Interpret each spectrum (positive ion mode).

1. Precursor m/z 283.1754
89.0593	100	C4H9O2+ (C8H18O5 lost)
133.0866	13	C6H13O3+ (C6H14O4 lost)
134.0874	5
177.1106	11
ID: [M+H]+ of C12H26O7; a weak lead is Hexaethylene glycol, OCCOCCOCCOCCOCCOCCO or something close to it. Estimated probability 0.62. Eluted at 2.5 min.
Chance of each structure for C12H26O7 [M+H]+: Hexaethylene glycol, OCCOCCOCCOCCOCCOCCO, p=0.48 | not listed, p=0.52

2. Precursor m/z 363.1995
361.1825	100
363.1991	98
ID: Best ion formula, uncertain: C15H32NaO8+. Another ion of the same compound would help confirm this. Eluted at 3.1 min.

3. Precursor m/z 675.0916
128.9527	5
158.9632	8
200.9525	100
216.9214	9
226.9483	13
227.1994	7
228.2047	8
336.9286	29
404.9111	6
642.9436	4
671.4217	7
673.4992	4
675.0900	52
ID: Likely inorganic or metal-containing ion. Estimated probability 0.80. Eluted at 9.3 min.

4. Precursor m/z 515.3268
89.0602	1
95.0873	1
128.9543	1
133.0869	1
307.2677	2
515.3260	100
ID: Best ion formula, uncertain: C24H53O7P2+. Estimated probability 0.70. Eluted at 7.9 min.

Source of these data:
Source given for the study: Marine Sediment
MS platform: impact
Study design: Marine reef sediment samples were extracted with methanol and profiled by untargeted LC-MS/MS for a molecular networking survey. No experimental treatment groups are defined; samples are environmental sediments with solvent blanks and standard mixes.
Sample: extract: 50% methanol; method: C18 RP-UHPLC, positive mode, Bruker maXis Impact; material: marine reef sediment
Title: SEED Sediment Samples Dec 2018
Accession: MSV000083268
